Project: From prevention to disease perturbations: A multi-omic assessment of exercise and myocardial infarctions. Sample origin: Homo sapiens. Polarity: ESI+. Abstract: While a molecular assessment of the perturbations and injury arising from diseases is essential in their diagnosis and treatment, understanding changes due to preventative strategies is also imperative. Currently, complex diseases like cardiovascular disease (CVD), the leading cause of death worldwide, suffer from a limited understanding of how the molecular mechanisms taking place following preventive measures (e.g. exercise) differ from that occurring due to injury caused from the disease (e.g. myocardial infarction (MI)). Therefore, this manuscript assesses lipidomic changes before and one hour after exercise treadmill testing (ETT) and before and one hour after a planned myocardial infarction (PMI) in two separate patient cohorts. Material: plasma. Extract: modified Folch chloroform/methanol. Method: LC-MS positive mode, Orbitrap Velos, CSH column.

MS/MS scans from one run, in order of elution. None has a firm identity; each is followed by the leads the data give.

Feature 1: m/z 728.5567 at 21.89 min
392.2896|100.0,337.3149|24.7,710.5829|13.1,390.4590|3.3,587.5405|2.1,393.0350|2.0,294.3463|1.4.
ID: Ion formula probably C41H79NO7P+. This scan alone may not settle the call.

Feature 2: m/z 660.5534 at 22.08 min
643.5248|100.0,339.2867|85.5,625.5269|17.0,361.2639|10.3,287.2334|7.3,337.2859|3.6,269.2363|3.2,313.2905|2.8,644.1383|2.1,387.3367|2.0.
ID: The ion is C41H74NO5+. This scan alone may not settle the call.

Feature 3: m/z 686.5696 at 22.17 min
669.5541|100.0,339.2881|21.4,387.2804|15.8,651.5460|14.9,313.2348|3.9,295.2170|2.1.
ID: Ion formula probably C43H76NO5+. Much of the strong signal is not assigned to this ion.

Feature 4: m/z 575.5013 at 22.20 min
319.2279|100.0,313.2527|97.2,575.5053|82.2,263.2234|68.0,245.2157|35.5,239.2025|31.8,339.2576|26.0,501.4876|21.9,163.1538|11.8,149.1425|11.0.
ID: Ion formula probably C37H67O4+.

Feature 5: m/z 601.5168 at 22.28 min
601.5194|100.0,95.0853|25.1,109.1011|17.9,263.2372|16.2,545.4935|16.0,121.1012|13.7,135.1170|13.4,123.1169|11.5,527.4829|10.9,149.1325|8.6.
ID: Ion formula probably C39H69O4+.
Assigned peaks: 601.5194 = precursor | 545.4935 = C36H65O3+ | 527.4829 = C36H63O2+ | 263.2372 = C18H31O+ | 149.1325 = C11H17+ | 135.1170 = C10H15+ | 123.1169 = C9H15+ | 121.1012 = C9H13+ | 109.1011 = C8H13+ | 95.0853 = C7H11+

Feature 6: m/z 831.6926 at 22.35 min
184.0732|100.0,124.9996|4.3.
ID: C47H96N2O7P+; most likely C47H95N2O7P as [M+H]+. No structure assigned.
Assigned peaks: 184.0732 = C5H15NO4P+ | 124.9996 = C2H6O4P+

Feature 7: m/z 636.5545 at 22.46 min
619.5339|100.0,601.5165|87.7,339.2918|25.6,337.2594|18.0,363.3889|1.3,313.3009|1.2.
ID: The ion is C39H74NO5+.
Assigned peaks: 601.5165 = C39H69O4+ | 339.2918 = C24H37N+• | 337.2594 = C20H35NO3+•

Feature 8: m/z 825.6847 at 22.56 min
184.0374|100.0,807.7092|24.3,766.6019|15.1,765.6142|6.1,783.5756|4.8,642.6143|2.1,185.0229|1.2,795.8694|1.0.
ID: Likely the lipid SM 43:3;O2 (C48H93N2O6P, [M+H]+). This scan alone may not settle the call.
Assigned peaks: 765.6142 = C46H86O6P+ | 184.0374 = C4H11NO5P+

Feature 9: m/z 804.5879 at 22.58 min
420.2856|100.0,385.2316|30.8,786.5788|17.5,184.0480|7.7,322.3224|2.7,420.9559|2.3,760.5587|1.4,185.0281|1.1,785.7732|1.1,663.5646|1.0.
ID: The ion is C47H83NO7P+. Likely class: Glycerophospholipids. This scan alone may not settle the call.
Assigned peaks: 786.5788 = C47H81NO6P+ | 420.2856 = C21H43NO5P+

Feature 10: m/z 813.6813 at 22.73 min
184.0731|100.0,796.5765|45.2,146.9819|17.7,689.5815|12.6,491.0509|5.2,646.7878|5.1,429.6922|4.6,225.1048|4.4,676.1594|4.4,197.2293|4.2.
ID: C47H94N2O6P+; most likely C47H93N2O6P as [M+H]+. No structure assigned. This scan alone may not settle the call.
Assigned peaks: 689.5815 = C40H82O6P+ | 184.0731 = C5H15NO4P+

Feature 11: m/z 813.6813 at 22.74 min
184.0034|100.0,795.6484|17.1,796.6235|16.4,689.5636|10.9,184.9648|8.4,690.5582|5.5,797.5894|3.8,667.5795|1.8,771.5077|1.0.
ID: Ion formula probably C47H94N2O6P+. This scan alone may not settle the call.

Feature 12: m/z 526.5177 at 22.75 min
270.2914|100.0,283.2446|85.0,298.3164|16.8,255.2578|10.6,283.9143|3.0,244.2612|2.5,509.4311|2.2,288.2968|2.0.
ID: Ion formula probably C33H68NO3+.

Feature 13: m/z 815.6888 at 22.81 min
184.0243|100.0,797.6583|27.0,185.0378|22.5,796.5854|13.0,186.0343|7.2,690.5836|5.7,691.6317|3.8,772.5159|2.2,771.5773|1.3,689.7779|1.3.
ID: Ion formula probably C47H94N2O6P+. The selected precursor is its M+2 isotope peak.

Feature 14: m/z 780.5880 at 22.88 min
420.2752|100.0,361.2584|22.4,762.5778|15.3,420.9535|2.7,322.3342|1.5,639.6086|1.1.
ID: Ion formula probably C45H83NO7P+. This scan alone may not settle the call.

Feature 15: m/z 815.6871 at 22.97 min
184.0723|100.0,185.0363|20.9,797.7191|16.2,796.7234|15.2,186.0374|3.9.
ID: A weak lead: SM 42:2;O2, C47H93N2O6P, [M+H]+. The selected precursor is its M+2 isotope peak.
